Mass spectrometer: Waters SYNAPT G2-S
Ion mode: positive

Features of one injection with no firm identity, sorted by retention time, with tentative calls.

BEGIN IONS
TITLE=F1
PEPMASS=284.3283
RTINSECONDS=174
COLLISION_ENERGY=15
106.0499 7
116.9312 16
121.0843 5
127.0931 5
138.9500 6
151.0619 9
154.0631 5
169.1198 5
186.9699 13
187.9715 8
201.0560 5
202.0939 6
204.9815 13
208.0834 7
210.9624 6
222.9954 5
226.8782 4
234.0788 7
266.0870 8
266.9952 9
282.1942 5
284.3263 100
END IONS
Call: Not annotated.

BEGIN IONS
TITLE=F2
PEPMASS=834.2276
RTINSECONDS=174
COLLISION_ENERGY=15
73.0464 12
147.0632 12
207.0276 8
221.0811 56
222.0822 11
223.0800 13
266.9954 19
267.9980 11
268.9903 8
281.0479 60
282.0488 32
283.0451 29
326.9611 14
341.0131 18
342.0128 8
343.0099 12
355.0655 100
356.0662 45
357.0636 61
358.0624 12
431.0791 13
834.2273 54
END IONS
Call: Likely siloxane background ion. This scan alone may not settle the call. (p = 0.93)

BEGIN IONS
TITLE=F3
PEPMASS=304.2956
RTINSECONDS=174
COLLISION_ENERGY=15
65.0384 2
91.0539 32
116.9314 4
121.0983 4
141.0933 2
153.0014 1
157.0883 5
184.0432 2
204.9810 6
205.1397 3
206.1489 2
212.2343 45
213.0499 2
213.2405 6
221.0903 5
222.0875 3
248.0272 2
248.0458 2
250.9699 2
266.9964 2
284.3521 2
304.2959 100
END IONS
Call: Formula candidates: C16H38N3O2+, score 0.13; C21H38N+, score 0.10.

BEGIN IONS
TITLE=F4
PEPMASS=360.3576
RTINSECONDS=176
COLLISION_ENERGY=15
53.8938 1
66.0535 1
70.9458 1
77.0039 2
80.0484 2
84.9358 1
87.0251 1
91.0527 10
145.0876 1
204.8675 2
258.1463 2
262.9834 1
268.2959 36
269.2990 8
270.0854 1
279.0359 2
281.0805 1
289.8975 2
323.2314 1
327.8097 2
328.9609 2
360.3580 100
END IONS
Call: Formula candidates: C25H46N+, score 0.25.

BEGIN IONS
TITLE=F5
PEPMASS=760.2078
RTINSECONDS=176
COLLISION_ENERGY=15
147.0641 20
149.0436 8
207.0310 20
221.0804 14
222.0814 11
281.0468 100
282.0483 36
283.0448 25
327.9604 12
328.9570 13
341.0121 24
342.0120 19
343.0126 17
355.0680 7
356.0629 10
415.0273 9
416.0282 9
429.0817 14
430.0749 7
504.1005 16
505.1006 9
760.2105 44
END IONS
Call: Likely siloxane background ion. (p = 0.95)

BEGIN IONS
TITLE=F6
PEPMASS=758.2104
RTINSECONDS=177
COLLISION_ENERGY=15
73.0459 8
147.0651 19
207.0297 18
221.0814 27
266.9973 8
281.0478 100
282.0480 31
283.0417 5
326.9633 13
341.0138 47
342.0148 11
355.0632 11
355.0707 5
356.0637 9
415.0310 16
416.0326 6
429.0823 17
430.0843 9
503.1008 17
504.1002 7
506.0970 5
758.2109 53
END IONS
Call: Likely siloxane background ion. (p = 0.95)

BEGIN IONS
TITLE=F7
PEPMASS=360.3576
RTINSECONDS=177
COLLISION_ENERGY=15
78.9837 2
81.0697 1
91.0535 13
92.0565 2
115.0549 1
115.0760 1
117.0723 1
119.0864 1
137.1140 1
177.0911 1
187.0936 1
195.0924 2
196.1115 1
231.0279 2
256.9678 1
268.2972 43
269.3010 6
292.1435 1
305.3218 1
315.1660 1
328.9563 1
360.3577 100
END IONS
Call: Formula candidates: C25H46N+, score 0.20.

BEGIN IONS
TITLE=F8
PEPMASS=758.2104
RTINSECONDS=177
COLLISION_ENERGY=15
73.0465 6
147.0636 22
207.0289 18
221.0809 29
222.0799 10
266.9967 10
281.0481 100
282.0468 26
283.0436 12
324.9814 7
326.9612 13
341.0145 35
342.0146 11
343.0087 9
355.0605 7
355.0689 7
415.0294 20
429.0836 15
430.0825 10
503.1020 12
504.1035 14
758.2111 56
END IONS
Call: Likely siloxane background ion. (p = 0.95)

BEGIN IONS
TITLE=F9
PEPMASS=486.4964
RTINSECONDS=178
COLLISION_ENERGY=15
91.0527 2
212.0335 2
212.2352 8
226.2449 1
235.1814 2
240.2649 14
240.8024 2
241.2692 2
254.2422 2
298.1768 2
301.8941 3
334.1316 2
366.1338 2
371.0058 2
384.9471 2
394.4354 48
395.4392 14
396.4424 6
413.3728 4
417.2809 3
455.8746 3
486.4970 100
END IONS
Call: Formula candidates: C34H64N+, score 0.14.

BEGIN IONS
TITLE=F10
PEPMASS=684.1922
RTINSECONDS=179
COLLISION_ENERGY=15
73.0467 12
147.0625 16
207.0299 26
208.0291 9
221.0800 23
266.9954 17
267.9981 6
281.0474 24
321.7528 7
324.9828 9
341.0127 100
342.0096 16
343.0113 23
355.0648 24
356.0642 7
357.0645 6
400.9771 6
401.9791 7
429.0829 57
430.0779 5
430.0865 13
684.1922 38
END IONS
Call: Likely siloxane background ion. This scan alone may not settle the call. (p = 0.92)

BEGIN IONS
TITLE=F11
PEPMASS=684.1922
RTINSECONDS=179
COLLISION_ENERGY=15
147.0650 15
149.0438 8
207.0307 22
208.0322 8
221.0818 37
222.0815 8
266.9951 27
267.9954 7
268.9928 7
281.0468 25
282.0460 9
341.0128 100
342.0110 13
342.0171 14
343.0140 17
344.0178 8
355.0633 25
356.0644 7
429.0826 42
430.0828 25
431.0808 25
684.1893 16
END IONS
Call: Likely siloxane background ion. (p = 0.95)

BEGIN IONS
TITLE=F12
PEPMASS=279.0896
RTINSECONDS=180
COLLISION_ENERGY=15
110.0973 4
115.0291 3
128.0594 5
129.0689 5
130.0629 3
154.0773 5
157.0971 3
158.0178 4
171.0342 16
173.0489 7
178.0368 3
183.0310 6
183.0392 4
185.1153 4
201.0436 100 C12H10OP+ loss of C6H6
208.0267 7
225.1365 4
239.8120 4
240.1698 4
246.1322 3
264.1384 11
279.0898 77 precursor
END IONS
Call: [M+H]+ of C18H15OP; best candidate, uncertain: Triphenylphosphine oxide, O=P(c1ccccc1)(c1ccccc1)c1ccccc1. (p = 0.58).
Candidates for C18H15OP [M+H]+, with the chance of each: 0.58 Triphenylphosphine oxide, O=P(c1ccccc1)(c1ccccc1)c1ccccc1; 0.42 something else

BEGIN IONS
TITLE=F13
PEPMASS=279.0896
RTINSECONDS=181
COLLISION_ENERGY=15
60.0182 4
77.0386 7
85.0622 5
126.0190 5
129.0708 4
142.0744 4
143.9641 4
152.0616 7
173.0490 7
182.0267 5
183.0343 9
184.0331 14
201.0442 89 C12H10OP+ loss of C6H6
202.0512 11
203.1630 7
224.1268 4
224.7856 67
234.9714 5
248.0707 5
248.9878 4
265.2119 7
279.0897 100 precursor
END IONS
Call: [M+H]+ of C18H15OP; best candidate, uncertain: Triphenylphosphine oxide, O=P(c1ccccc1)(c1ccccc1)c1ccccc1. This scan alone may not settle the call. (p = 0.54).
Candidates for C18H15OP [M+H]+, with the chance of each: 0.54 Triphenylphosphine oxide, O=P(c1ccccc1)(c1ccccc1)c1ccccc1; 0.46 something else

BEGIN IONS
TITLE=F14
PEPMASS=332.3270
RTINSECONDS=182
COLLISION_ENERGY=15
58.0652 1
91.0536 14 C7H7+
92.0590 1
119.0834 1
219.0441 1
240.2654 37 C16H34N+ loss of C7H8
241.2678 6
242.2661 1
332.3268 100 precursor
END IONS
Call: [M]+ of C23H42N; probably Benzyl-dimethyl-tetradecylammonium, CCCCCCCCCCCCCC[N+](C)(C)Cc1ccccc1 or a near isomer. Likely class: Benzene and substituted derivatives. (p = 0.72).
Candidates for C23H42N [M]+, with the chance of each: 0.72 Benzyl-dimethyl-tetradecylammonium, CCCCCCCCCCCCCC[N+](C)(C)Cc1ccccc1; 0.28 something else

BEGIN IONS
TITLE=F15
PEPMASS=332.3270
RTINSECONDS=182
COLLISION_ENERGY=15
65.0387 1
91.0537 16 C7H7+
92.0573 1
117.0692 1
119.0837 1
202.9300 1
240.2654 38 C16H34N+ loss of C7H8
241.2684 8
257.9742 1
332.3270 100 precursor
END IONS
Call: [M]+ of C23H42N; probably Benzyl-dimethyl-tetradecylammonium, CCCCCCCCCCCCCC[N+](C)(C)Cc1ccccc1 or a near isomer. Likely class: Benzene and substituted derivatives. (p = 0.72).
Candidates for C23H42N [M]+, with the chance of each: 0.72 Benzyl-dimethyl-tetradecylammonium, CCCCCCCCCCCCCC[N+](C)(C)Cc1ccccc1; 0.28 something else

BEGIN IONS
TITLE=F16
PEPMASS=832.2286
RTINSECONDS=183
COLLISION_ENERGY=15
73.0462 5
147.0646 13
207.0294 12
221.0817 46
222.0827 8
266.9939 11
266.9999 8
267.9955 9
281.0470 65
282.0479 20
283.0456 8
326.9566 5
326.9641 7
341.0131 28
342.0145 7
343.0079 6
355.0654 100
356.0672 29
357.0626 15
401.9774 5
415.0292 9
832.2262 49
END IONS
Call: Likely siloxane background ion. (p = 0.95)

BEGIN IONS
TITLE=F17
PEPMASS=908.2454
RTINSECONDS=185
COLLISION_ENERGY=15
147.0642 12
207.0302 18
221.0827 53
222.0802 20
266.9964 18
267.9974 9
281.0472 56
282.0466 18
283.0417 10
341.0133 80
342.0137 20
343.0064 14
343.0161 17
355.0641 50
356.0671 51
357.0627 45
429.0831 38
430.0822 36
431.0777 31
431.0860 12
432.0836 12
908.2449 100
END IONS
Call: Likely siloxane background ion. (p = 0.95)

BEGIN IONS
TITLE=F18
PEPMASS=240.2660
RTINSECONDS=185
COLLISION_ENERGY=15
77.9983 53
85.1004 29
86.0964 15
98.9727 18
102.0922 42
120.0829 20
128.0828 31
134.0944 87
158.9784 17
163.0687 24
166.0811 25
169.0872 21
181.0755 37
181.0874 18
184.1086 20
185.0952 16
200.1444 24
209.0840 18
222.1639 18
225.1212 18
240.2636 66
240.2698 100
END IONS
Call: Fragments with one fitting formula: 86.0964 C5H12N+, 85.1004 C6H13+.

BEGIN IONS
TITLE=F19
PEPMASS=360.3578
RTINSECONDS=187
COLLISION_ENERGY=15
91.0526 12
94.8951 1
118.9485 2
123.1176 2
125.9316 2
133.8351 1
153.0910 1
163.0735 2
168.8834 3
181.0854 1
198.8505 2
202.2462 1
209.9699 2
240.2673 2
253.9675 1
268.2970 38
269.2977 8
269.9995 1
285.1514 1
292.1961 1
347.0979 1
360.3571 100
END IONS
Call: Formula candidates: C25H46N+, score 0.16.

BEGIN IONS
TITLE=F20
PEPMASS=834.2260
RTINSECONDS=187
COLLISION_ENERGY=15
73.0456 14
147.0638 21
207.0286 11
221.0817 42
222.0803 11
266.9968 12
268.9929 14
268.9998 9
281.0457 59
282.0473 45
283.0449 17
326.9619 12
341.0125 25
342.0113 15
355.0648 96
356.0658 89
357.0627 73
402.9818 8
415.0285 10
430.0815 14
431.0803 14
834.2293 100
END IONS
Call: Likely siloxane background ion. (p = 0.95)

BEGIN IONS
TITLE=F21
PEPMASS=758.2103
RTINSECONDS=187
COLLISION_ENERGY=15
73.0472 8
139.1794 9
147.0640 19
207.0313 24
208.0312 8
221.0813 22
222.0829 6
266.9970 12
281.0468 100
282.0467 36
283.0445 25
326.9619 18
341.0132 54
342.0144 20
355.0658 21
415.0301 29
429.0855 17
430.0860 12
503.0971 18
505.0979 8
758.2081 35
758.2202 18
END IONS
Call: Likely siloxane background ion. This scan alone may not settle the call. (p = 0.93)

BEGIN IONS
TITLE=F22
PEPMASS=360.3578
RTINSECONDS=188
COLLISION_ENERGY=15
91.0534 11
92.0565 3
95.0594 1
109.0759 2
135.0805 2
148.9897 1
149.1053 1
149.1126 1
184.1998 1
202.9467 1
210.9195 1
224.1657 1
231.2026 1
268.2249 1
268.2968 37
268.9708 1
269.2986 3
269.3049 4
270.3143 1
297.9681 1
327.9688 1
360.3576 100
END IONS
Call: Formula candidates: C25H46N+, score 0.15.
